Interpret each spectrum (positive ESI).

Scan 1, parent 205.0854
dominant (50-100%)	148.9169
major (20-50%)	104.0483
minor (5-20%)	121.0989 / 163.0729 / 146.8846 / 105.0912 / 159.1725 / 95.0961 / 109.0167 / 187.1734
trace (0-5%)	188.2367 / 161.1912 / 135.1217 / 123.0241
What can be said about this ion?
Best ion formula, uncertain: C12H13O3+. A better scan would help confirm this. Much of the strong signal is not assigned to this ion. Retention time: 345 s.

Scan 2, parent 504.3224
dominant (50-100%)	375.1717 [C21H28O4P+ (C8H19N lost)] / 431.2339 [C25H36O4P+ (C4H11N lost)]
major (20-50%)	487.2969 [C29H44O4P+ (NH3 lost)]
minor (5-20%)	319.1087 [C17H20O4P+ (C12H27N lost)]
Best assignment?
Best ion formula, uncertain: C29H47NO4P+. Retention time: 321 s.
Candidates for C29H43O4P [M+NH4]+, with the chance of each: CC(C)(C)c1cc2c(c(C(C)(C)C)c1)OP(=O)(O)Oc1c(cc(C(C)(C)C)cc1C(C)(C)C)C2 0.47; other 0.53

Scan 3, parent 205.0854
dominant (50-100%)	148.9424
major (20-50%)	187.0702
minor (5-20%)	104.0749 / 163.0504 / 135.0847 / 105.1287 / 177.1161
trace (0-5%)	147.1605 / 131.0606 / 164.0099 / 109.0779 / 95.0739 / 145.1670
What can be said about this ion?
Best ion formula, uncertain: C12H13O3+. A better scan would help confirm this. Much of the strong signal is not assigned to this ion. Retention time: 356 s.

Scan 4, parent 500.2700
dominant (50-100%)	457.2322 [C21H39NaO7P+ (C2H5N lost)]
minor (5-20%)	439.2217 [C21H37NaO6P+ (C2H7NO lost)]
trace (0-5%)	337.2738 [C21H37O3+ (C2H7NNaO4P lost)]
Identity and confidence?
A weak lead: LPE 18:2, C23H44NO7P, [M+Na]+. Retention time: 422 s.

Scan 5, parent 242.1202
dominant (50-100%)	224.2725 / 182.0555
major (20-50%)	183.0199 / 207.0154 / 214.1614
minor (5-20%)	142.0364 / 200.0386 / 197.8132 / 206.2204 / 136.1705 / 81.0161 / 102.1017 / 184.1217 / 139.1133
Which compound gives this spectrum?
Best ion formula, uncertain: C12H20NO2S+. A better scan would help confirm this. Much of the strong signal is not assigned to this ion. Retention time: 350 s.

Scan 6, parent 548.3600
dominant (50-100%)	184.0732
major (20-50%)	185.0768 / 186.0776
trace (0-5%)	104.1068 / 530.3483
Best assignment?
Best ion formula, uncertain: C28H53NO7P+. What was isolated is the M+2 isotope of that ion. Retention time: 424 s.

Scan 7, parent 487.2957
dominant (50-100%)	375.1716 [C21H28O4P+ (C8H16 lost)]
minor (5-20%)	319.1089 [C17H20O4P+ (C12H24 lost)] / 431.2336 [C25H36O4P+ (C4H8 lost)]
Annotation?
[M+H]+ of C29H43O4P; best candidate, uncertain: CC(C)(C)c1cc2c(c(C(C)(C)C)c1)OP(=O)(O)Oc1c(cc(C(C)(C)C)cc1C(C)(C)C)C2. Retention time: 332 s.
Candidates for C29H43O4P [M+H]+, with the chance of each: CC(C)(C)c1cc2c(c(C(C)(C)C)c1)OP(=O)(O)Oc1c(cc(C(C)(C)C)cc1C(C)(C)C)C2 0.53; CC(C)(C)c1ccc2c(C(C)(C)C)c1Cc1c(C(C)(C)C)ccc(c1C(C)(C)C)OP(=O)(O)O2 0.04; COP1(=O)Oc2c(cc(C(C)(C)C)cc2C(C)(C)C)-c2cc(C(C)(C)C)cc(C(C)(C)C)c2O1 0.04; CC(C)(C)c1cc2c(c(C(C)(C)C)c1)Cc1c(cc(C(C)(C)C)cc1C(C)(C)C)OP(=O)(O)O2 0.04; other 0.35

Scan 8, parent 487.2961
dominant (50-100%)	375.1718 [C21H28O4P+ (C8H16 lost)]
minor (5-20%)	319.1089 [C17H20O4P+ (C12H24 lost)] / 431.2338 [C25H36O4P+ (C4H8 lost)]
Which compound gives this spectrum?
[M+H]+ of C29H43O4P; best candidate, uncertain: CC(C)(C)c1cc2c(c(C(C)(C)C)c1)OP(=O)(O)Oc1c(cc(C(C)(C)C)cc1C(C)(C)C)C2. Retention time: 354 s.
Candidates for C29H43O4P [M+H]+, with the chance of each: CC(C)(C)c1cc2c(c(C(C)(C)C)c1)OP(=O)(O)Oc1c(cc(C(C)(C)C)cc1C(C)(C)C)C2 0.53; CC(C)(C)c1ccc2c(C(C)(C)C)c1Cc1c(C(C)(C)C)ccc(c1C(C)(C)C)OP(=O)(O)O2 0.04; COP1(=O)Oc2c(cc(C(C)(C)C)cc2C(C)(C)C)-c2cc(C(C)(C)C)cc(C(C)(C)C)c2O1 0.04; CC(C)(C)c1cc2c(c(C(C)(C)C)c1)Cc1c(cc(C(C)(C)C)cc1C(C)(C)C)OP(=O)(O)O2 0.04; other 0.35

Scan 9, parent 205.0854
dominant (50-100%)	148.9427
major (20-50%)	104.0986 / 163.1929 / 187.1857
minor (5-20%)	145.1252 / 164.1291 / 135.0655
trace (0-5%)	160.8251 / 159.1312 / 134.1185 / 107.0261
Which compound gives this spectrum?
Best ion formula, uncertain: C12H13O3+. A better scan would help confirm this. Much of the strong signal is not assigned to this ion. Retention time: 308 s.

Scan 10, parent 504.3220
dominant (50-100%)	375.1717 [C21H28O4P+ (C8H19N lost)] / 431.2338 [C25H36O4P+ (C4H11N lost)]
major (20-50%)	487.2967 [C29H44O4P+ (NH3 lost)]
minor (5-20%)	319.1096 [C17H20O4P+ (C12H27N lost)]
What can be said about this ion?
Best ion formula, uncertain: C29H47NO4P+. Retention time: 361 s.
Candidates for C29H43O4P [M+NH4]+, with the chance of each: CC(C)(C)c1cc2c(c(C(C)(C)C)c1)OP(=O)(O)Oc1c(cc(C(C)(C)C)cc1C(C)(C)C)C2 0.47; other 0.53

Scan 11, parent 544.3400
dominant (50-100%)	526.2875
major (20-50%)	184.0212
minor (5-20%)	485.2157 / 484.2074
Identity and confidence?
Composition C28H51NO7P+; not identified further. A better scan would help confirm this. Much of the strong signal is not assigned to this ion. Retention time: 412 s.

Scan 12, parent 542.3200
dominant (50-100%)	483.2478 [C23H41NaO7P+ (C3H9N lost)]
major (20-50%)	104.1068 [C5H14NO+] / 542.3216 [precursor]
minor (5-20%)	146.9818 [C2H5NaO4P+] / 337.2739 [C21H37O3+]
What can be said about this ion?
C26H50NNaO7P+; most likely C26H50NO7P as [M+Na]+. No structure assigned. Retention time: 407 s.

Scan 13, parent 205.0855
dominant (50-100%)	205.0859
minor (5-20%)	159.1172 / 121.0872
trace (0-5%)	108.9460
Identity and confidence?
Best ion formula, uncertain: C12H13O3+. A better scan would help confirm this. Retention time: 326 s.

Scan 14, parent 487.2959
dominant (50-100%)	375.1717 [C21H28O4P+ (C8H16 lost)]
minor (5-20%)	319.1090 [C17H20O4P+ (C12H24 lost)] / 431.2337 [C25H36O4P+ (C4H8 lost)]
Identity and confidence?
[M+H]+ of C29H43O4P; best candidate, uncertain: CC(C)(C)c1cc2c(c(C(C)(C)C)c1)OP(=O)(O)Oc1c(cc(C(C)(C)C)cc1C(C)(C)C)C2. Class: Organic phosphoric acids and derivatives. Retention time: 363 s.
Candidates for C29H43O4P [M+H]+, with the chance of each: CC(C)(C)c1cc2c(c(C(C)(C)C)c1)OP(=O)(O)Oc1c(cc(C(C)(C)C)cc1C(C)(C)C)C2 0.54; CC(C)(C)c1ccc2c(C(C)(C)C)c1Cc1c(C(C)(C)C)ccc(c1C(C)(C)C)OP(=O)(O)O2 0.04; COP1(=O)Oc2c(cc(C(C)(C)C)cc2C(C)(C)C)-c2cc(C(C)(C)C)cc(C(C)(C)C)c2O1 0.04; CC(C)(C)c1cc2c(c(C(C)(C)C)c1)Cc1c(cc(C(C)(C)C)cc1C(C)(C)C)OP(=O)(O)O2 0.04; other 0.34

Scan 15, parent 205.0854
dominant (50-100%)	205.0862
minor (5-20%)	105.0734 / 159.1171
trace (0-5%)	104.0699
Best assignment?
Best ion formula, uncertain: C12H13O3+. A better scan would help confirm this. Retention time: 318 s.

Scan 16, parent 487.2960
dominant (50-100%)	375.1717 [C21H28O4P+ (C8H16 lost)]
minor (5-20%)	431.2341 [C25H36O4P+ (C4H8 lost)] / 319.1090 [C17H20O4P+ (C12H24 lost)]
Identity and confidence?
[M+H]+ of C29H43O4P; best candidate, uncertain: CC(C)(C)c1cc2c(c(C(C)(C)C)c1)OP(=O)(O)Oc1c(cc(C(C)(C)C)cc1C(C)(C)C)C2. Retention time: 313 s.
Candidates for C29H43O4P [M+H]+, with the chance of each: CC(C)(C)c1cc2c(c(C(C)(C)C)c1)OP(=O)(O)Oc1c(cc(C(C)(C)C)cc1C(C)(C)C)C2 0.53; CC(C)(C)c1ccc2c(C(C)(C)C)c1Cc1c(C(C)(C)C)ccc(c1C(C)(C)C)OP(=O)(O)O2 0.04; COP1(=O)Oc2c(cc(C(C)(C)C)cc2C(C)(C)C)-c2cc(C(C)(C)C)cc(C(C)(C)C)c2O1 0.04; CC(C)(C)c1cc2c(c(C(C)(C)C)c1)Cc1c(cc(C(C)(C)C)cc1C(C)(C)C)OP(=O)(O)O2 0.04; other 0.35

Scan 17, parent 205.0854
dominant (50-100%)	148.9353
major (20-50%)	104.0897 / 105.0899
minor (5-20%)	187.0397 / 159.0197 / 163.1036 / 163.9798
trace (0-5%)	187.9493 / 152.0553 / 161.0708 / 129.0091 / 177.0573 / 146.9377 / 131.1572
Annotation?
Best ion formula, uncertain: C12H13O3+. A better scan would help confirm this. Much of the strong signal is not assigned to this ion. Retention time: 319 s.

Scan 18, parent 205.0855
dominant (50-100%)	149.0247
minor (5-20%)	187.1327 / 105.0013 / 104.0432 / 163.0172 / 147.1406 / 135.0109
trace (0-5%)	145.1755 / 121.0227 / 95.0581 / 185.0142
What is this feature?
Best ion formula, uncertain: C12H13O3+. A better scan would help confirm this. Retention time: 336 s.

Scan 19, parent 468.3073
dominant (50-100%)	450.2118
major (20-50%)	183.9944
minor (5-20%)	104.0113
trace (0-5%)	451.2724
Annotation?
Best ion formula, uncertain: C22H47NO7P+. A better scan would help confirm this. Much of the strong signal is not assigned to this ion. Retention time: 383 s.

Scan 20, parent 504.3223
dominant (50-100%)	375.1718 [C21H28O4P+ (C8H19N lost)] / 431.2339 [C25H36O4P+ (C4H11N lost)]
major (20-50%)	487.2972 [C29H44O4P+ (NH3 lost)]
minor (5-20%)	319.1091 [C17H20O4P+ (C12H27N lost)]
Annotation?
Best ion formula, uncertain: C29H47NO4P+. Retention time: 339 s.
Candidates for C29H43O4P [M+NH4]+, with the chance of each: CC(C)(C)c1cc2c(c(C(C)(C)C)c1)OP(=O)(O)Oc1c(cc(C(C)(C)C)cc1C(C)(C)C)C2 0.47; other 0.53

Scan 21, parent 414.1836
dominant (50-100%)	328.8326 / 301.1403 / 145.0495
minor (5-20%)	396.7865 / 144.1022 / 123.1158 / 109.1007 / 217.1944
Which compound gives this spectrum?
By mass alone: 144.1022 C7H14NO2+, 109.1007 C8H13+. Retention time: 327 s.

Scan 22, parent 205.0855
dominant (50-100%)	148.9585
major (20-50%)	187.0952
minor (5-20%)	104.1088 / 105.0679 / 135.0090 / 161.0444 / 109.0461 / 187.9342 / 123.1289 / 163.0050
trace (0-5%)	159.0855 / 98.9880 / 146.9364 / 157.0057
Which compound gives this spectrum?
Best ion formula, uncertain: C12H13O3+. A better scan would help confirm this. Much of the strong signal is not assigned to this ion. Retention time: 327 s.

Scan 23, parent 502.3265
dominant (50-100%)	502.3293 [precursor]
minor (5-20%)	443.2555 [C23H40O6P+ (C3H9N lost)]
trace (0-5%)	163.0155 [C5H8O4P+] / 444.2590 / 361.2737 [C23H37O3+ (C3H12NO3P lost)] / 124.9997 [C2H6O4P+] / 181.0261 [C5H10O5P+] / 184.0732 [C5H15NO4P+] / 95.0853
What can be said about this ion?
Best ion formula, uncertain: C26H49NO6P+. Retention time: 412 s.

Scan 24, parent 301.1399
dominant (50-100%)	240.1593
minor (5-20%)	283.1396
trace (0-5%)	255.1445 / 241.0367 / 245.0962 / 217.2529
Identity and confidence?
Composition C16H22NaO4+; not identified further. This ion alone may not settle the call. Much of the strong signal is not assigned to this ion. Retention time: 380 s.

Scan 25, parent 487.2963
dominant (50-100%)	375.1716 [C21H28O4P+ (C8H16 lost)]
minor (5-20%)	319.1089 [C17H20O4P+ (C12H24 lost)] / 431.2337 [C25H36O4P+ (C4H8 lost)]
What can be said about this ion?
[M+H]+ of C29H43O4P; best candidate, uncertain: CC(C)(C)c1cc2c(c(C(C)(C)C)c1)OP(=O)(O)Oc1c(cc(C(C)(C)C)cc1C(C)(C)C)C2. Retention time: 322 s.
Candidates for C29H43O4P [M+H]+, with the chance of each: CC(C)(C)c1cc2c(c(C(C)(C)C)c1)OP(=O)(O)Oc1c(cc(C(C)(C)C)cc1C(C)(C)C)C2 0.53; CC(C)(C)c1ccc2c(C(C)(C)C)c1Cc1c(C(C)(C)C)ccc(c1C(C)(C)C)OP(=O)(O)O2 0.04; COP1(=O)Oc2c(cc(C(C)(C)C)cc2C(C)(C)C)-c2cc(C(C)(C)C)cc(C(C)(C)C)c2O1 0.04; CC(C)(C)c1cc2c(c(C(C)(C)C)c1)Cc1c(cc(C(C)(C)C)cc1C(C)(C)C)OP(=O)(O)O2 0.04; other 0.35

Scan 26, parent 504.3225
dominant (50-100%)	375.1716 [C21H28O4P+ (C8H19N lost)] / 431.2338 [C25H36O4P+ (C4H11N lost)]
major (20-50%)	487.2969 [C29H44O4P+ (NH3 lost)]
minor (5-20%)	319.1089 [C17H20O4P+ (C12H27N lost)]
Annotation?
Best ion formula, uncertain: C29H47NO4P+. Retention time: 312 s.
Candidates for C29H43O4P [M+NH4]+, with the chance of each: CC(C)(C)c1cc2c(c(C(C)(C)C)c1)OP(=O)(O)Oc1c(cc(C(C)(C)C)cc1C(C)(C)C)C2 0.47; other 0.53

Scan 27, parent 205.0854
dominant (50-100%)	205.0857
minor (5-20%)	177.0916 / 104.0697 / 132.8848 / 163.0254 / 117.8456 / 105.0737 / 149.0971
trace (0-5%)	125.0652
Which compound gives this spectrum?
Best ion formula, uncertain: C12H13O3+. Retention time: 355 s.

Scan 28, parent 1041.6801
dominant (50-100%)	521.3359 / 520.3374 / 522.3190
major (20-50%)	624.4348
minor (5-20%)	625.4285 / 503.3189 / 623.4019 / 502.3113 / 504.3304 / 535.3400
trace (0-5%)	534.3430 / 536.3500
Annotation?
Best ion formula, uncertain: C52H101N2O14P2+. What was isolated is the M+2 isotope of that ion. Retention time: 412 s.

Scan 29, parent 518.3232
dominant (50-100%)	184.0731 [C5H15NO4P+]
major (20-50%)	104.1067 [C5H14NO+] / 459.2382
minor (5-20%)	518.3247 [precursor] / 458.2353 / 500.3131 [C26H47NO6P+ (H2O lost)]
trace (0-5%)	105.1100 / 146.9818 / 258.1098
Identity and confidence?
C26H49NO7P+; most likely C26H48NO7P as [M+H]+. No structure assigned. Retention time: 388 s.

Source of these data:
Organism or sample type: Homo sapiens
Instrument: LTQ Velos ETD
Clinical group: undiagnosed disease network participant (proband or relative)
Material: blood plasma
Method: LC-MS/MS lipidomics positive mode
Data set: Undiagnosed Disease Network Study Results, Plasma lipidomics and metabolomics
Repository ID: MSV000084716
